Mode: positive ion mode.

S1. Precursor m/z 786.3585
81.0697|26 = C6H9+, 83.0494|30 = C5H7O+, 93.0695|20 = C7H9+, 95.0492|100 = C6H7O+, 95.0856|62 = C7H11+, 97.0647|20 = C6H9O+, 105.0702|23 = C8H9+, 107.0855|75 = C8H11+, 109.0646|18 = C7H9O+, 111.0440|20 = C6H7O2+, 119.0852|29 = C9H11+, 121.0651|25 = C8H9O+, 121.1013|32 = C9H13+, 123.0803|34 = C8H11O+, 135.0805|23 = C9H11O+, 161.0970|20 = C11H13O+, 163.1116|29 = C11H15O+, 212.1243|16 = C6H18N3O5+, 221.1150|21 = C11H15N3O2+•, 346.0942|25 = C20H14N2O4+•, 347.1045|28 = C23H13N3O+•, 348.1030|19 = C12H18N3O9+, 362.1149|63 = C22H18O5+•, 452.2242|15 = C18H34N3O10+, 514.2660|15
Annotation: Tentatively Rifaximin, COC1C=COC2(C)Oc3c(C)c(O)c4c(O)c(c5c(nc6cc(C)ccn65)c4c3C2=O)NC(=O)C(C)=CC=CC(C)C(O)C(C)C(O)C(C)C(OC(C)=O)C1C (C43H51N3O11, [M+H]+).
Ranked candidates for C43H51N3O11 [M+H]+: 0.69 Rifaximin, COC1C=COC2(C)Oc3c(C)c(O)c4c(O)c(c5c(nc6cc(C)ccn65)c4c3C2=O)NC(=O)C(C)=CC=CC(C)C(O)C(C)C(O)C(C)C(OC(C)=O)C1C; 0.11 COC1C=COC2(C)Oc3c(C)c(O)c4c(c3C2=O)C(=N)C(Nc2ccccc2)=C(NC(=O)C(C)=CC=CC(C)C(O)C(C)C(O)C(C)C(OC(C)=O)C1C)C4=O; 0.20 something else

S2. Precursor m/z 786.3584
55.0545|16 = C4H7+, 67.0545|32 = C5H7+, 69.0337|18 = C4H5O+, 79.0540|32 = C6H7+, 83.0492|21 = C5H7O+, 91.0542|33 = C7H7+, 93.0696|33 = C7H9+, 95.0491|100 = C6H7O+, 95.0853|27 = C7H11+, 105.0697|64 = C8H9+, 107.0852|26 = C8H11+, 123.0812|20 = C8H11O+, 174.1992|15, 184.8412|17, 199.9029|15, 221.1227|16, 372.3504|22, 563.6016|17
Annotation: Likely Rifaximin, COC1C=COC2(C)Oc3c(C)c(O)c4c(O)c(c5c(nc6cc(C)ccn65)c4c3C2=O)NC(=O)C(C)=CC=CC(C)C(O)C(C)C(O)C(C)C(OC(C)=O)C1C (C43H51N3O11, [M+H]+). Likely class: Macrolactams.
Ranked candidates for C43H51N3O11 [M+H]+: 0.77 Rifaximin, COC1C=COC2(C)Oc3c(C)c(O)c4c(O)c(c5c(nc6cc(C)ccn65)c4c3C2=O)NC(=O)C(C)=CC=CC(C)C(O)C(C)C(O)C(C)C(OC(C)=O)C1C; 0.08 COC1C=COC2(C)Oc3c(C)c(=O)c4c(O)c(c5oc6ccc(N(C)C)cc6nc5c4c3C2=O)NC(=O)C(C)=CC=CC(C)C(O)C(C)C(O)C(C)C(O)C1C; 0.04 COC1C=COC2(C)Oc3c(C)c(O)c4c(c3C2=O)C(N)=C(Nc2ccccc2)C(=NC(=O)C(C)=CC=CC(C)C(O)C(C)C(O)C(C)C(OC(C)=O)C1C)C4=O; 0.11 something else

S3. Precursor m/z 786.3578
55.0596|50, 58.9642|52, 95.0489|87 = C6H7O+, 107.0854|59 = C8H11+, 118.9288|56, 123.0812|49 = C8H11O+, 123.8768|51, 127.0756|46 = C7H11O2+, 151.0756|100 = C9H11O2+, 286.2361|49, 304.2655|63, 362.1147|90 = C22H18O5+•
Annotation: Tentatively Rifaximin, COC1C=COC2(C)Oc3c(C)c(O)c4c(O)c(c5c(nc6cc(C)ccn65)c4c3C2=O)NC(=O)C(C)=CC=CC(C)C(O)C(C)C(O)C(C)C(OC(C)=O)C1C or a related isomer (C43H51N3O11, [M+H]+).
Ranked candidates for C43H51N3O11 [M+H]+: 0.34 Rifaximin, COC1C=COC2(C)Oc3c(C)c(O)c4c(O)c(c5c(nc6cc(C)ccn65)c4c3C2=O)NC(=O)C(C)=CC=CC(C)C(O)C(C)C(O)C(C)C(OC(C)=O)C1C; 0.07 COC(=O)C1C(C)C(OC)C=COC2(C)Oc3c(C)c(O)c4c(O)c(c5c(nc6cc(C)ccn65)c4c3C2=O)NC(=O)C(C)=CC=CC(C)C(O)C(C)C(O)C1C; 0.06 COC1C=COC2(C)Oc3c(C)c(O)c4c(c3C2=O)C(N)=C(Nc2ccccc2)C(=NC(=O)C(C)=CC=CC(C)C(O)C(C)C(O)C(C)C(OC(C)=O)C1C)C4=O; 0.03 COC1C=COC2(C)Oc3c(C)c(O)c4c(c3C2=O)C2=NC3C=C(C)C=CN3C2=C(NC(=O)C(C)=CC=CC(C)C(O)C(C)C(O)C(C)C(OC(C)=O)C1C)C4=O; 0.50 something else

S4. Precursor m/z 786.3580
67.0543|24 = C5H7+, 69.0336|11 = C4H5O+, 69.0700|11 = C5H9+, 79.0543|15 = C6H7+, 81.0699|15 = C6H9+, 91.0542|21 = C7H7+, 93.0699|29 = C7H9+, 95.0491|29 = C6H7O+, 95.0855|100 = C7H11+, 97.0648|15 = C6H9O+, 105.0699|29 = C8H9+, 107.0855|59 = C8H11+, 109.0648|38 = C7H9O+, 109.1012|15 = C8H13+, 111.0804|11 = C7H11O+, 119.0854|22 = C9H11+, 121.0647|13 = C8H9O+, 121.1011|17 = C9H13+, 123.0803|65 = C8H11O+, 133.1010|16 = C10H13+, 135.0803|29 = C9H11O+, 145.1011|31 = C11H13+, 147.1167|15 = C11H15+, 151.0753|43 = C9H11O2+, 161.0960|19 = C11H13O+, 163.1116|57 = C11H15O+, 347.1024|13 = C20H15N2O4+, 362.1130|35 = C20H16N3O4+
Annotation: Tentatively Rifaximin, COC1C=COC2(C)Oc3c(C)c(O)c4c(O)c(c5c(nc6cc(C)ccn65)c4c3C2=O)NC(=O)C(C)=CC=CC(C)C(O)C(C)C(O)C(C)C(OC(C)=O)C1C (C43H51N3O11, [M+H]+). Likely class: Macrolactams.
Ranked candidates for C43H51N3O11 [M+H]+: 0.57 Rifaximin, COC1C=COC2(C)Oc3c(C)c(O)c4c(O)c(c5c(nc6cc(C)ccn65)c4c3C2=O)NC(=O)C(C)=CC=CC(C)C(O)C(C)C(O)C(C)C(OC(C)=O)C1C; 0.13 COC1C=COC2(C)Oc3c(C)c(O)c4c(c3C2=O)C(=N)C(Nc2ccccc2)=C(NC(=O)C(C)=CC=CC(C)C(O)C(C)C(O)C(C)C(OC(C)=O)C1C)C4=O; 0.05 CC(=O)OC1C(C)C(CO)C=COC2(C)Oc3c(C)c(O)c4c(O)c(c5c(nc6cc(C)ccn65)c4c3C2=O)NC(=O)C(C)=CC=CC(C)C(O)C(C)C(O)C1C; 0.03 CCc1ccn2c(c1)nc1c3c4c5cc(O)c3c(O)c(c12)NC(=O)C(C)=CC=CC(C)C(O)C(C)C(O)C(C)C(OC(C)=O)C(C)C(OC)C=COC(C)(O5)C4=O; 0.22 something else

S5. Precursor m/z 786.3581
67.0543|26 = C5H7+, 69.0699|12 = C5H9+, 79.0543|14 = C6H7+, 81.0699|13 = C6H9+, 91.0541|20 = C7H7+, 93.0699|28 = C7H9+, 95.0491|26 = C6H7O+, 95.0855|100 = C7H11+, 97.0648|16 = C6H9O+, 105.0699|28 = C8H9+, 107.0854|56 = C8H11+, 109.0647|36 = C7H9O+, 109.1011|14 = C8H13+, 111.0803|11 = C7H11O+, 119.0854|24 = C9H11+, 121.0646|14 = C8H9O+, 121.1010|16 = C9H13+, 123.0802|68 = C8H11O+, 133.1010|18 = C10H13+, 135.0803|31 = C9H11O+, 135.1167|11 = C10H15+, 145.1011|32 = C11H13+, 147.1165|15 = C11H15+, 151.0751|41 = C9H11O2+, 161.0959|18 = C11H13O+, 163.1115|52 = C11H15O+, 347.1021|15 = C20H15N2O4+, 362.1129|36 = C20H16N3O4+
Annotation: Tentatively Rifaximin, COC1C=COC2(C)Oc3c(C)c(O)c4c(O)c(c5c(nc6cc(C)ccn65)c4c3C2=O)NC(=O)C(C)=CC=CC(C)C(O)C(C)C(O)C(C)C(OC(C)=O)C1C (C43H51N3O11, [M+H]+). Likely class: Macrolactams.
Ranked candidates for C43H51N3O11 [M+H]+: 0.57 Rifaximin, COC1C=COC2(C)Oc3c(C)c(O)c4c(O)c(c5c(nc6cc(C)ccn65)c4c3C2=O)NC(=O)C(C)=CC=CC(C)C(O)C(C)C(O)C(C)C(OC(C)=O)C1C; 0.13 COC1C=COC2(C)Oc3c(C)c(O)c4c(c3C2=O)C(=N)C(Nc2ccccc2)=C(NC(=O)C(C)=CC=CC(C)C(O)C(C)C(O)C(C)C(OC(C)=O)C1C)C4=O; 0.05 CC(=O)OC1C(C)C(CO)C=COC2(C)Oc3c(C)c(O)c4c(O)c(c5c(nc6cc(C)ccn65)c4c3C2=O)NC(=O)C(C)=CC=CC(C)C(O)C(C)C(O)C1C; 0.03 CCc1ccn2c(c1)nc1c3c4c5cc(O)c3c(O)c(c12)NC(=O)C(C)=CC=CC(C)C(O)C(C)C(O)C(C)C(OC(C)=O)C(C)C(OC)C=COC(C)(O5)C4=O; 0.22 something else

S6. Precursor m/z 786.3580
93.0699|19 = C7H9+, 95.0492|23 = C6H7O+, 95.0855|65 = C7H11+, 97.0649|14 = C6H9O+, 105.0699|12 = C8H9+, 107.0855|46 = C8H11+, 109.0648|31 = C7H9O+, 109.1010|15 = C8H13+, 111.0803|12 = C7H11O+, 119.0857|15 = C9H11+, 121.0647|13 = C8H9O+, 121.1010|16 = C9H13+, 123.0803|77 = C8H11O+, 133.1013|13 = C10H13+, 135.0803|30 = C9H11O+, 135.1167|12 = C10H15+, 145.1010|23 = C11H13+, 147.1166|20 = C11H15+, 151.0753|100 = C9H11O2+, 153.0909|15 = C9H13O2+, 159.1165|12 = C12H15+, 161.0957|26 = C11H13O+, 163.1116|74 = C11H15O+, 173.0959|16 = C12H13O+, 175.1117|18 = C12H15O+, 179.1064|14 = C11H15O2+, 191.1066|25 = C12H15O2+, 362.1129|33 = C20H16N3O4+
Annotation: Likely Rifaximin, COC1C=COC2(C)Oc3c(C)c(O)c4c(O)c(c5c(nc6cc(C)ccn65)c4c3C2=O)NC(=O)C(C)=CC=CC(C)C(O)C(C)C(O)C(C)C(OC(C)=O)C1C (C43H51N3O11, [M+H]+). Likely class: Macrolactams.
Ranked candidates for C43H51N3O11 [M+H]+: 0.81 Rifaximin, COC1C=COC2(C)Oc3c(C)c(O)c4c(O)c(c5c(nc6cc(C)ccn65)c4c3C2=O)NC(=O)C(C)=CC=CC(C)C(O)C(C)C(O)C(C)C(OC(C)=O)C1C; 0.04 COC1C=COC2(C)Oc3c(C)c(O)c4c(c3C2=O)C(=N)C(Nc2ccccc2)=C(NC(=O)C(C)=CC=CC(C)C(O)C(C)C(O)C(C)C(OC(C)=O)C1C)C4=O; 0.15 something else

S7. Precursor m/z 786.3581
67.0544|28 = C5H7+, 69.0700|11 = C5H9+, 79.0542|11 = C6H7+, 81.0700|14 = C6H9+, 91.0544|21 = C7H7+, 93.0699|27 = C7H9+, 95.0491|28 = C6H7O+, 95.0855|100 = C7H11+, 97.0650|14 = C6H9O+, 105.0699|27 = C8H9+, 107.0855|52 = C8H11+, 109.0648|36 = C7H9O+, 109.1012|16 = C8H13+, 111.0804|10 = C7H11O+, 119.0856|21 = C9H11+, 121.0648|15 = C8H9O+, 121.1011|17 = C9H13+, 123.0804|62 = C8H11O+, 133.1010|17 = C10H13+, 135.0803|31 = C9H11O+, 145.1011|28 = C11H13+, 147.1169|15 = C11H15+, 151.0754|42 = C9H11O2+, 161.0959|14 = C11H13O+, 163.1117|52 = C11H15O+, 347.1021|16 = C20H15N2O4+, 361.1057|11 = C20H15N3O4+•, 362.1130|41 = C20H16N3O4+
Annotation: Tentatively Rifaximin, COC1C=COC2(C)Oc3c(C)c(O)c4c(O)c(c5c(nc6cc(C)ccn65)c4c3C2=O)NC(=O)C(C)=CC=CC(C)C(O)C(C)C(O)C(C)C(OC(C)=O)C1C (C43H51N3O11, [M+H]+). Likely class: Macrolactams.
Ranked candidates for C43H51N3O11 [M+H]+: 0.57 Rifaximin, COC1C=COC2(C)Oc3c(C)c(O)c4c(O)c(c5c(nc6cc(C)ccn65)c4c3C2=O)NC(=O)C(C)=CC=CC(C)C(O)C(C)C(O)C(C)C(OC(C)=O)C1C; 0.13 COC1C=COC2(C)Oc3c(C)c(O)c4c(c3C2=O)C(=N)C(Nc2ccccc2)=C(NC(=O)C(C)=CC=CC(C)C(O)C(C)C(O)C(C)C(OC(C)=O)C1C)C4=O; 0.05 CC(=O)OC1C(C)C(CO)C=COC2(C)Oc3c(C)c(O)c4c(O)c(c5c(nc6cc(C)ccn65)c4c3C2=O)NC(=O)C(C)=CC=CC(C)C(O)C(C)C(O)C1C; 0.03 CCc1ccn2c(c1)nc1c3c4c5cc(O)c3c(O)c(c12)NC(=O)C(C)=CC=CC(C)C(O)C(C)C(O)C(C)C(OC(C)=O)C(C)C(OC)C=COC(C)(O5)C4=O; 0.22 something else

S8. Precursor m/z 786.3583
55.0545|22 = C4H7+, 65.0386|12 = C5H5+, 67.0543|68 = C5H7+, 69.0335|13 = C4H5O+, 69.0698|13 = C5H9+, 79.0543|37 = C6H7+, 81.0699|23 = C6H9+, 91.0542|60 = C7H7+, 93.0699|39 = C7H9+, 95.0491|35 = C6H7O+, 95.0855|100 = C7H11+, 97.0645|13 = C6H9O+, 105.0698|66 = C8H9+, 107.0855|47 = C8H11+, 109.0647|40 = C7H9O+, 117.0698|14 = C9H9+, 119.0853|25 = C9H11+, 121.0645|10 = C8H9O+, 123.0802|32 = C8H11O+, 130.0778|11 = C10H10+•, 131.0853|9 = C10H11+, 133.1010|13 = C10H13+, 135.0803|14 = C9H11O+, 145.1014|18 = C11H13+, 163.1117|23 = C11H15O+, 347.1002|12 = C17H17NO7+•, 360.0987|14 = C20H14N3O4+, 362.1131|26 = C20H16N3O4+
Annotation: Tentatively Rifaximin, COC1C=COC2(C)Oc3c(C)c(O)c4c(O)c(c5c(nc6cc(C)ccn65)c4c3C2=O)NC(=O)C(C)=CC=CC(C)C(O)C(C)C(O)C(C)C(OC(C)=O)C1C (C43H51N3O11, [M+H]+).
Ranked candidates for C43H51N3O11 [M+H]+: 0.68 Rifaximin, COC1C=COC2(C)Oc3c(C)c(O)c4c(O)c(c5c(nc6cc(C)ccn65)c4c3C2=O)NC(=O)C(C)=CC=CC(C)C(O)C(C)C(O)C(C)C(OC(C)=O)C1C; 0.09 COC1C=COC2(C)Oc3c(C)c(O)c4c(c3C2=O)C(=N)C(Nc2ccccc2)=C(NC(=O)C(C)=CC=CC(C)C(O)C(C)C(O)C(C)C(OC(C)=O)C1C)C4=O; 0.04 CCc1ccn2c(c1)nc1c3c4c5cc(O)c3c(O)c(c12)NC(=O)C(C)=CC=CC(C)C(O)C(C)C(O)C(C)C(OC(C)=O)C(C)C(OC)C=COC(C)(O5)C4=O; 0.03 CC(=O)OC1C(C)C(CO)C=COC2(C)Oc3c(C)c(O)c4c(O)c(c5c(nc6cc(C)ccn65)c4c3C2=O)NC(=O)C(C)=CC=CC(C)C(O)C(C)C(O)C1C; 0.03 COC1C=COC2(C)Oc3c(C)c(O)c4c(O)c(c5c(nc6ccc(C)cn65)c4c3C2=O)NC(=O)C(C)=CC=CC(C)C(O)C(C)C(O)C(C)C(OC(C)=O)C1C; 0.13 something else

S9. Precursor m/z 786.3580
55.0544|21 = C4H7+, 65.0387|12 = C5H5+, 67.0543|65 = C5H7+, 69.0335|11 = C4H5O+, 69.0699|12 = C5H9+, 79.0542|40 = C6H7+, 81.0700|22 = C6H9+, 83.0491|9 = C5H7O+, 91.0543|62 = C7H7+, 93.0699|39 = C7H9+, 95.0491|32 = C6H7O+, 95.0855|100 = C7H11+, 97.0648|11 = C6H9O+, 105.0699|65 = C8H9+, 107.0855|50 = C8H11+, 109.0648|30 = C7H9O+, 117.0695|12 = C9H9+, 119.0855|32 = C9H11+, 121.0647|11 = C8H9O+, 123.0804|39 = C8H11O+, 130.0775|9, 131.0856|9 = C10H11+, 133.1010|13 = C10H13+, 135.0803|15 = C9H11O+, 145.1009|13 = C11H13+, 163.1117|24 = C11H15O+, 347.0995|14 = C17H17NO7+•, 362.1133|22 = C20H16N3O4+
Annotation: Tentatively Rifaximin, COC1C=COC2(C)Oc3c(C)c(O)c4c(O)c(c5c(nc6cc(C)ccn65)c4c3C2=O)NC(=O)C(C)=CC=CC(C)C(O)C(C)C(O)C(C)C(OC(C)=O)C1C (C43H51N3O11, [M+H]+).
Ranked candidates for C43H51N3O11 [M+H]+: 0.68 Rifaximin, COC1C=COC2(C)Oc3c(C)c(O)c4c(O)c(c5c(nc6cc(C)ccn65)c4c3C2=O)NC(=O)C(C)=CC=CC(C)C(O)C(C)C(O)C(C)C(OC(C)=O)C1C; 0.09 COC1C=COC2(C)Oc3c(C)c(O)c4c(c3C2=O)C(=N)C(Nc2ccccc2)=C(NC(=O)C(C)=CC=CC(C)C(O)C(C)C(O)C(C)C(OC(C)=O)C1C)C4=O; 0.04 CCc1ccn2c(c1)nc1c3c4c5cc(O)c3c(O)c(c12)NC(=O)C(C)=CC=CC(C)C(O)C(C)C(O)C(C)C(OC(C)=O)C(C)C(OC)C=COC(C)(O5)C4=O; 0.03 CC(=O)OC1C(C)C(CO)C=COC2(C)Oc3c(C)c(O)c4c(O)c(c5c(nc6cc(C)ccn65)c4c3C2=O)NC(=O)C(C)=CC=CC(C)C(O)C(C)C(O)C1C; 0.03 COC1C=COC2(C)Oc3c(C)c(O)c4c(O)c(c5c(nc6ccc(C)cn65)c4c3C2=O)NC(=O)C(C)=CC=CC(C)C(O)C(C)C(O)C(C)C(OC(C)=O)C1C; 0.13 something else

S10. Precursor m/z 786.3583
93.0699|20 = C7H9+, 95.0490|24 = C6H7O+, 95.0855|64 = C7H11+, 97.0648|17 = C6H9O+, 105.0697|13 = C8H9+, 107.0854|48 = C8H11+, 109.0648|32 = C7H9O+, 109.1012|16 = C8H13+, 111.0804|14 = C7H11O+, 119.0855|16 = C9H11+, 121.0644|12 = C8H9O+, 121.1012|17 = C9H13+, 123.0804|68 = C8H11O+, 133.1006|12 = C10H13+, 135.0803|31 = C9H11O+, 135.1169|14 = C10H15+, 145.1011|24 = C11H13+, 147.1170|22 = C11H15+, 151.0752|100 = C9H11O2+, 153.0911|12 = C9H13O2+, 161.0960|23 = C11H13O+, 163.1116|68 = C11H15O+, 173.0956|15 = C12H13O+, 175.1116|16 = C12H15O+, 179.1071|14 = C11H15O2+, 191.1064|19 = C12H15O2+, 347.1028|15 = C20H15N2O4+, 362.1124|40
Annotation: Likely Rifaximin, COC1C=COC2(C)Oc3c(C)c(O)c4c(O)c(c5c(nc6cc(C)ccn65)c4c3C2=O)NC(=O)C(C)=CC=CC(C)C(O)C(C)C(O)C(C)C(OC(C)=O)C1C (C43H51N3O11, [M+H]+). Likely class: Macrolactams.
Ranked candidates for C43H51N3O11 [M+H]+: 0.81 Rifaximin, COC1C=COC2(C)Oc3c(C)c(O)c4c(O)c(c5c(nc6cc(C)ccn65)c4c3C2=O)NC(=O)C(C)=CC=CC(C)C(O)C(C)C(O)C(C)C(OC(C)=O)C1C; 0.04 COC1C=COC2(C)Oc3c(C)c(O)c4c(c3C2=O)C(=N)C(Nc2ccccc2)=C(NC(=O)C(C)=CC=CC(C)C(O)C(C)C(O)C(C)C(OC(C)=O)C1C)C4=O; 0.15 something else

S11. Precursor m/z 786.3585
55.0545|24 = C4H7+, 67.0543|68 = C5H7+, 69.0336|8 = C4H5O+, 69.0699|15 = C5H9+, 79.0543|45 = C6H7+, 81.0699|32 = C6H9+, 83.0492|15 = C5H7O+, 91.0542|57 = C7H7+, 93.0701|34 = C7H9+, 95.0493|34 = C6H7O+, 95.0855|100 = C7H11+, 97.0648|15 = C6H9O+, 105.0700|59 = C8H9+, 107.0855|53 = C8H11+, 109.0648|55 = C7H9O+, 117.0697|7 = C9H9+, 119.0857|30 = C9H11+, 121.0649|15 = C8H9O+, 121.1010|13 = C9H13+, 123.0806|30 = C8H11O+, 130.0776|8, 133.1013|7 = C10H13+, 135.0801|14 = C9H11O+, 145.1011|17 = C11H13+, 163.1115|29 = C11H15O+, 347.0995|8, 360.0973|17 = C20H14N3O4+, 362.1129|24 = C20H16N3O4+
Annotation: Tentatively Rifaximin, COC1C=COC2(C)Oc3c(C)c(O)c4c(O)c(c5c(nc6cc(C)ccn65)c4c3C2=O)NC(=O)C(C)=CC=CC(C)C(O)C(C)C(O)C(C)C(OC(C)=O)C1C (C43H51N3O11, [M+H]+).
Ranked candidates for C43H51N3O11 [M+H]+: 0.68 Rifaximin, COC1C=COC2(C)Oc3c(C)c(O)c4c(O)c(c5c(nc6cc(C)ccn65)c4c3C2=O)NC(=O)C(C)=CC=CC(C)C(O)C(C)C(O)C(C)C(OC(C)=O)C1C; 0.09 COC1C=COC2(C)Oc3c(C)c(O)c4c(c3C2=O)C(=N)C(Nc2ccccc2)=C(NC(=O)C(C)=CC=CC(C)C(O)C(C)C(O)C(C)C(OC(C)=O)C1C)C4=O; 0.04 CCc1ccn2c(c1)nc1c3c4c5cc(O)c3c(O)c(c12)NC(=O)C(C)=CC=CC(C)C(O)C(C)C(O)C(C)C(OC(C)=O)C(C)C(OC)C=COC(C)(O5)C4=O; 0.03 CC(=O)OC1C(C)C(CO)C=COC2(C)Oc3c(C)c(O)c4c(O)c(c5c(nc6cc(C)ccn65)c4c3C2=O)NC(=O)C(C)=CC=CC(C)C(O)C(C)C(O)C1C; 0.03 COC1C=COC2(C)Oc3c(C)c(O)c4c(O)c(c5c(nc6ccc(C)cn65)c4c3C2=O)NC(=O)C(C)=CC=CC(C)C(O)C(C)C(O)C(C)C(OC(C)=O)C1C; 0.13 something else

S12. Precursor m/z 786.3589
67.0543|12 = C5H7+, 81.0699|13 = C6H9+, 93.0700|20 = C7H9+, 95.0492|20 = C6H7O+, 95.0856|65 = C7H11+, 97.0646|16 = C6H9O+, 107.0856|49 = C8H11+, 109.0648|62 = C7H9O+, 109.1012|15 = C8H13+, 119.0858|15 = C9H11+, 121.1010|24 = C9H13+, 123.0803|80 = C8H11O+, 125.0961|13 = C8H13O+, 133.1012|14 = C10H13+, 135.0803|26 = C9H11O+, 137.0963|13 = C9H13O+, 145.1007|25 = C11H13+, 147.1161|16 = C11H15+, 151.0752|100 = C9H11O2+, 153.0905|19 = C9H13O2+, 161.0962|27 = C11H13O+, 163.1116|68 = C11H15O+, 173.0959|13 = C12H13O+, 174.1124|13 = C8H16NO3+, 175.1119|13 = C12H15O+, 179.1057|14 = C11H15O2+, 191.1064|20 = C12H15O2+, 362.1127|43 = C20H16N3O4+
Annotation: Likely Rifaximin, COC1C=COC2(C)Oc3c(C)c(O)c4c(O)c(c5c(nc6cc(C)ccn65)c4c3C2=O)NC(=O)C(C)=CC=CC(C)C(O)C(C)C(O)C(C)C(OC(C)=O)C1C (C43H51N3O11, [M+H]+). Likely class: Macrolactams.
Ranked candidates for C43H51N3O11 [M+H]+: 0.81 Rifaximin, COC1C=COC2(C)Oc3c(C)c(O)c4c(O)c(c5c(nc6cc(C)ccn65)c4c3C2=O)NC(=O)C(C)=CC=CC(C)C(O)C(C)C(O)C(C)C(OC(C)=O)C1C; 0.04 COC1C=COC2(C)Oc3c(C)c(O)c4c(c3C2=O)C(=N)C(Nc2ccccc2)=C(NC(=O)C(C)=CC=CC(C)C(O)C(C)C(O)C(C)C(OC(C)=O)C1C)C4=O; 0.15 something else

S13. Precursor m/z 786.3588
67.0544|24 = C5H7+, 79.0544|19 = C6H7+, 81.0700|20 = C6H9+, 83.0490|21 = C5H7O+, 91.0542|19 = C7H7+, 93.0700|27 = C7H9+, 95.0491|28 = C6H7O+, 95.0855|96 = C7H11+, 97.0646|12 = C6H9O+, 105.0700|30 = C8H9+, 107.0855|57 = C8H11+, 109.0648|100 = C7H9O+, 109.1013|13 = C8H13+, 119.0854|19 = C9H11+, 121.0645|14 = C8H9O+, 121.1012|18 = C9H13+, 123.0801|60 = C8H11O+, 133.1012|14 = C10H13+, 135.0803|26 = C9H11O+, 145.1009|24 = C11H13+, 147.1170|16 = C11H15+, 151.0751|36 = C9H11O2+, 161.0958|16 = C11H13O+, 163.1116|43 = C11H15O+, 347.1007|11 = C17H17NO7+•, 348.1074|10 = C17H18NO7+, 361.1038|11 = C17H17N2O7+, 362.1131|47 = C20H16N3O4+
Annotation: Tentatively Rifaximin, COC1C=COC2(C)Oc3c(C)c(O)c4c(O)c(c5c(nc6cc(C)ccn65)c4c3C2=O)NC(=O)C(C)=CC=CC(C)C(O)C(C)C(O)C(C)C(OC(C)=O)C1C (C43H51N3O11, [M+H]+). Likely class: Macrolactams.
Ranked candidates for C43H51N3O11 [M+H]+: 0.57 Rifaximin, COC1C=COC2(C)Oc3c(C)c(O)c4c(O)c(c5c(nc6cc(C)ccn65)c4c3C2=O)NC(=O)C(C)=CC=CC(C)C(O)C(C)C(O)C(C)C(OC(C)=O)C1C; 0.13 COC1C=COC2(C)Oc3c(C)c(O)c4c(c3C2=O)C(=N)C(Nc2ccccc2)=C(NC(=O)C(C)=CC=CC(C)C(O)C(C)C(O)C(C)C(OC(C)=O)C1C)C4=O; 0.05 CC(=O)OC1C(C)C(CO)C=COC2(C)Oc3c(C)c(O)c4c(O)c(c5c(nc6cc(C)ccn65)c4c3C2=O)NC(=O)C(C)=CC=CC(C)C(O)C(C)C(O)C1C; 0.03 CCc1ccn2c(c1)nc1c3c4c5cc(O)c3c(O)c(c12)NC(=O)C(C)=CC=CC(C)C(O)C(C)C(O)C(C)C(OC(C)=O)C(C)C(OC)C=COC(C)(O5)C4=O; 0.22 something else

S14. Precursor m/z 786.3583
55.0545|33 = C4H7+, 57.0701|10 = C4H9+, 65.0387|7 = C5H5+, 67.0543|54 = C5H7+, 79.0542|49 = C6H7+, 81.0699|28 = C6H9+, 83.0491|22 = C5H7O+, 89.0597|10, 91.0541|57 = C7H7+, 93.0697|40 = C7H9+, 95.0491|38 = C6H7O+, 95.0855|100 = C7H11+, 97.0648|7 = C6H9O+, 105.0699|52 = C8H9+, 107.0853|44 = C8H11+, 109.0649|95 = C7H9O+, 117.0696|10 = C9H9+, 119.0851|21 = C9H11+, 121.1010|10 = C9H13+, 123.0807|33 = C8H11O+, 130.0779|9, 133.1011|10 = C10H13+, 135.0804|11 = C9H11O+, 145.1008|8 = C11H13+, 163.1116|25 = C11H15O+, 347.1026|7 = C20H15N2O4+, 360.0963|9, 362.1125|25 = C20H16N3O4+
Annotation: Tentatively Rifaximin, COC1C=COC2(C)Oc3c(C)c(O)c4c(O)c(c5c(nc6cc(C)ccn65)c4c3C2=O)NC(=O)C(C)=CC=CC(C)C(O)C(C)C(O)C(C)C(OC(C)=O)C1C (C43H51N3O11, [M+H]+).
Ranked candidates for C43H51N3O11 [M+H]+: 0.67 Rifaximin, COC1C=COC2(C)Oc3c(C)c(O)c4c(O)c(c5c(nc6cc(C)ccn65)c4c3C2=O)NC(=O)C(C)=CC=CC(C)C(O)C(C)C(O)C(C)C(OC(C)=O)C1C; 0.09 COC1C=COC2(C)Oc3c(C)c(O)c4c(c3C2=O)C(=N)C(Nc2ccccc2)=C(NC(=O)C(C)=CC=CC(C)C(O)C(C)C(O)C(C)C(OC(C)=O)C1C)C4=O; 0.04 CCc1ccn2c(c1)nc1c3c4c5cc(O)c3c(O)c(c12)NC(=O)C(C)=CC=CC(C)C(O)C(C)C(O)C(C)C(OC(C)=O)C(C)C(OC)C=COC(C)(O5)C4=O; 0.03 CC(=O)OC1C(C)C(CO)C=COC2(C)Oc3c(C)c(O)c4c(O)c(c5c(nc6cc(C)ccn65)c4c3C2=O)NC(=O)C(C)=CC=CC(C)C(O)C(C)C(O)C1C; 0.03 COC1C=COC2(C)Oc3c(C)c(O)c4c(O)c(c5c(nc6ccc(C)cn65)c4c3C2=O)NC(=O)C(C)=CC=CC(C)C(O)C(C)C(O)C(C)C(OC(C)=O)C1C; 0.14 something else

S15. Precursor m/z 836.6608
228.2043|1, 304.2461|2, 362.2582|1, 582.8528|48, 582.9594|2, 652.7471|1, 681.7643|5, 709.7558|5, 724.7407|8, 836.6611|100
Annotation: Tentative composition C49H90NO9+. This scan alone may not settle the call.

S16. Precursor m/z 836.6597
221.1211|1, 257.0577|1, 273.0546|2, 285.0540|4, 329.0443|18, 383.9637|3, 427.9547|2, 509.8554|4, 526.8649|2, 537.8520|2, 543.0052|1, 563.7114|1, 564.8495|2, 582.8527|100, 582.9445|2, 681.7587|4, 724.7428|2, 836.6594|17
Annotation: Tentative composition C49H90NO9+. Much of the strong signal is not assigned to this ion.

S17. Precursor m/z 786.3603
109.0651|56 = C7H9O+, 111.0809|7 = C7H11O+, 119.0855|7 = C9H11+, 121.0645|7 = C8H9O+, 121.1009|12 = C9H13+, 123.0805|59 = C8H11O+, 133.0856|12, 135.0802|23 = C9H11O+, 135.1169|8 = C10H15+, 145.1011|25 = C11H13+, 147.1161|12 = C11H15+, 151.0750|100 = C9H11O2+, 153.0903|9 = C9H13O2+, 157.1008|8 = C12H13+, 159.1154|6, 161.0956|22 = C11H13O+, 163.1119|67 = C11H15O+, 173.0966|9 = C12H13O+, 174.1133|12 = C8H16NO3+, 175.1120|11 = C12H15O+, 179.1064|13 = C11H15O2+, 191.1068|21 = C12H15O2+, 231.1377|7 = C15H19O2+, 304.2377|12 = C18H30N3O+, 361.1031|8 = C17H17N2O7+, 362.1159|40 = C22H18O5+•, 676.2961|11, 736.3184|40
Annotation: Tentatively Rifaximin, COC1C=COC2(C)Oc3c(C)c(O)c4c(O)c(c5c(nc6cc(C)ccn65)c4c3C2=O)NC(=O)C(C)=CC=CC(C)C(O)C(C)C(O)C(C)C(OC(C)=O)C1C (C43H51N3O11, [M+H]+). Likely class: Macrolactams.
Ranked candidates for C43H51N3O11 [M+H]+: 0.63 Rifaximin, COC1C=COC2(C)Oc3c(C)c(O)c4c(O)c(c5c(nc6cc(C)ccn65)c4c3C2=O)NC(=O)C(C)=CC=CC(C)C(O)C(C)C(O)C(C)C(OC(C)=O)C1C; 0.11 COC1C=COC2(C)Oc3c(C)c(O)c4c(c3C2=O)C(=N)C(Nc2ccccc2)=C(NC(=O)C(C)=CC=CC(C)C(O)C(C)C(O)C(C)C(OC(C)=O)C1C)C4=O; 0.05 COC1C=COC2(C)Oc3c(C)c(O)c4c(O)c(c5c(nc6cc(C)ccn65)c4c3C2=O)NC(=O)C(C)=CC=CC(C)C(O)C(C)C(O)CC(C)(OC(C)=O)C1C; 0.04 COC(=O)C1C(C)C(OC)C=COC2(C)Oc3c(C)c(O)c4c(O)c(c5c(nc6cc(C)ccn65)c4c3C2=O)NC(=O)C(C)=CC=CC(C)C(O)C(C)C(O)C1C; 0.17 something else

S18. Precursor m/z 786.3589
55.0545|7 = C4H7+, 67.0542|24 = C5H7+, 79.0542|8 = C6H7+, 81.0696|11 = C6H9+, 91.0543|13 = C7H7+, 93.0696|28 = C7H9+, 95.0490|23 = C6H7O+, 95.0855|100 = C7H11+, 97.0646|7 = C6H9O+, 105.0697|28 = C8H9+, 107.0857|57 = C8H11+, 109.0648|54 = C7H9O+, 109.1010|10 = C8H13+, 119.0854|25 = C9H11+, 121.1014|11 = C9H13+, 123.0804|63 = C8H11O+, 133.1010|10 = C10H13+, 135.0804|28 = C9H11O+, 135.1168|7 = C10H15+, 145.1011|30 = C11H13+, 151.0756|40 = C9H11O2+, 161.0959|11 = C11H13O+, 163.1111|47 = C11H15O+, 175.1119|6 = C12H15O+, 304.2588|12 = C15H34N3O3+, 347.1025|9 = C20H15N2O4+, 348.1075|8 = C17H18NO7+, 362.1129|51 = C20H16N3O4+
Annotation: Tentatively Rifaximin, COC1C=COC2(C)Oc3c(C)c(O)c4c(O)c(c5c(nc6cc(C)ccn65)c4c3C2=O)NC(=O)C(C)=CC=CC(C)C(O)C(C)C(O)C(C)C(OC(C)=O)C1C (C43H51N3O11, [M+H]+). Likely class: Macrolactams.
Ranked candidates for C43H51N3O11 [M+H]+: 0.57 Rifaximin, COC1C=COC2(C)Oc3c(C)c(O)c4c(O)c(c5c(nc6cc(C)ccn65)c4c3C2=O)NC(=O)C(C)=CC=CC(C)C(O)C(C)C(O)C(C)C(OC(C)=O)C1C; 0.13 COC1C=COC2(C)Oc3c(C)c(O)c4c(c3C2=O)C(=N)C(Nc2ccccc2)=C(NC(=O)C(C)=CC=CC(C)C(O)C(C)C(O)C(C)C(OC(C)=O)C1C)C4=O; 0.05 CC(=O)OC1C(C)C(CO)C=COC2(C)Oc3c(C)c(O)c4c(O)c(c5c(nc6cc(C)ccn65)c4c3C2=O)NC(=O)C(C)=CC=CC(C)C(O)C(C)C(O)C1C; 0.03 CCc1ccn2c(c1)nc1c3c4c5cc(O)c3c(O)c(c12)NC(=O)C(C)=CC=CC(C)C(O)C(C)C(O)C(C)C(OC(C)=O)C(C)C(OC)C=COC(C)(O5)C4=O; 0.22 something else

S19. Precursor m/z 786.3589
109.0647|47 = C7H9O+, 109.1011|17 = C8H13+, 111.0804|19 = C7H11O+, 119.0857|23 = C9H11+, 121.1011|11 = C9H13+, 123.0804|50 = C8H11O+, 133.1007|8 = C10H13+, 135.0799|28 = C9H11O+, 137.0958|8 = C9H13O+, 145.1005|27 = C11H13+, 147.1166|29 = C11H15+, 151.0753|100 = C9H11O2+, 153.0902|19 = C9H13O2+, 161.0959|26 = C11H13O+, 163.1117|81 = C11H15O+, 173.0955|9 = C12H13O+, 173.1328|9 = C13H17+, 175.1111|9 = C12H15O+, 179.1064|25 = C11H15O2+, 191.1069|28 = C12H15O2+, 304.2417|11, 347.1004|9, 361.1054|11 = C20H15N3O4+•, 362.1126|52 = C20H16N3O4+, 466.1740|9, 676.2983|11 = C37H44N2O10+•, 718.3021|8, 736.3250|39 = C42H46N3O9+ (CH6O2 lost)
Annotation: Tentatively Rifaximin, COC1C=COC2(C)Oc3c(C)c(O)c4c(O)c(c5c(nc6cc(C)ccn65)c4c3C2=O)NC(=O)C(C)=CC=CC(C)C(O)C(C)C(O)C(C)C(OC(C)=O)C1C (C43H51N3O11, [M+H]+). Likely class: Macrolactams.
Ranked candidates for C43H51N3O11 [M+H]+: 0.62 Rifaximin, COC1C=COC2(C)Oc3c(C)c(O)c4c(O)c(c5c(nc6cc(C)ccn65)c4c3C2=O)NC(=O)C(C)=CC=CC(C)C(O)C(C)C(O)C(C)C(OC(C)=O)C1C; 0.11 COC1C=COC2(C)Oc3c(C)c(O)c4c(c3C2=O)C(=N)C(Nc2ccccc2)=C(NC(=O)C(C)=CC=CC(C)C(O)C(C)C(O)C(C)C(OC(C)=O)C1C)C4=O; 0.05 COC1C=COC2(C)Oc3c(C)c(O)c4c(O)c(c5c(nc6cc(C)ccn65)c4c3C2=O)NC(=O)C(C)=CC=CC(C)C(O)C(C)C(O)CC(C)(OC(C)=O)C1C; 0.04 COC(=O)C1C(C)C(OC)C=COC2(C)Oc3c(C)c(O)c4c(O)c(c5c(nc6cc(C)ccn65)c4c3C2=O)NC(=O)C(C)=CC=CC(C)C(O)C(C)C(O)C1C; 0.18 something else
